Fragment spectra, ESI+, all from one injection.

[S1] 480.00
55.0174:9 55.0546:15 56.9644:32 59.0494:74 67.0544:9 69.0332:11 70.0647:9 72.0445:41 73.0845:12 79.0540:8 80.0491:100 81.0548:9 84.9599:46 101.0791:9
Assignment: Likely inorganic or metal-containing ion. A better scan would help confirm this. Elutes at 4.2 min.

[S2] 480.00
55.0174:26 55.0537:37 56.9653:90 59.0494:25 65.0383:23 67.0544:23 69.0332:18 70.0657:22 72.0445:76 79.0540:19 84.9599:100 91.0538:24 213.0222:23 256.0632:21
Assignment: Likely inorganic or metal-containing ion. A better scan would help confirm this. Elutes at 4.1 min.

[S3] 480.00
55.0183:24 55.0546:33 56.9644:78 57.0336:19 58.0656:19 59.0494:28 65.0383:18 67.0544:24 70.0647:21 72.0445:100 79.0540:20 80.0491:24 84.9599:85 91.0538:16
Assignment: Likely inorganic or metal-containing ion. A better scan would help confirm this. Elutes at 4.2 min.

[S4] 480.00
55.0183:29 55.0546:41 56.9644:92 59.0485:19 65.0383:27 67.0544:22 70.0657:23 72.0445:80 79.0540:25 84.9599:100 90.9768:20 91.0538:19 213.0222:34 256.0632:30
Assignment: Likely inorganic or metal-containing ion. A better scan would help confirm this. Elutes at 4.1 min.

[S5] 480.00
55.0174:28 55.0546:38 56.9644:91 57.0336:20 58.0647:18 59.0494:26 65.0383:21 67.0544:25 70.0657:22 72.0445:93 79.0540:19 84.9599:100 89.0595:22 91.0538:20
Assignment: Likely inorganic or metal-containing ion. A better scan would help confirm this. Elutes at 4.2 min.

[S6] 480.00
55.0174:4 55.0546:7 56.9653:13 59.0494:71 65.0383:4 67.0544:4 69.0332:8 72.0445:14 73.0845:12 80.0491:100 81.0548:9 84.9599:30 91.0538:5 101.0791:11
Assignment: Likely inorganic or metal-containing ion. A better scan would help confirm this. Elutes at 4.2 min.

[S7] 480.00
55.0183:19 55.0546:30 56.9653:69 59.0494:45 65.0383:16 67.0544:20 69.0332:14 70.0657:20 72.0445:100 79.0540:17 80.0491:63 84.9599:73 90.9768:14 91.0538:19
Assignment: Likely inorganic or metal-containing ion. A better scan would help confirm this. Elutes at 4.2 min.

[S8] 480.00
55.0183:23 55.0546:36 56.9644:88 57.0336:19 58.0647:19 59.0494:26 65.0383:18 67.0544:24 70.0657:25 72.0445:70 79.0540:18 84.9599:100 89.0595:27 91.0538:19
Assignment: Likely inorganic or metal-containing ion. A better scan would help confirm this. Elutes at 4.2 min.

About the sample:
Study organism: Water
Material: river water passive sampler extract
Method: in-house method, reversed-phase LC-HRMS
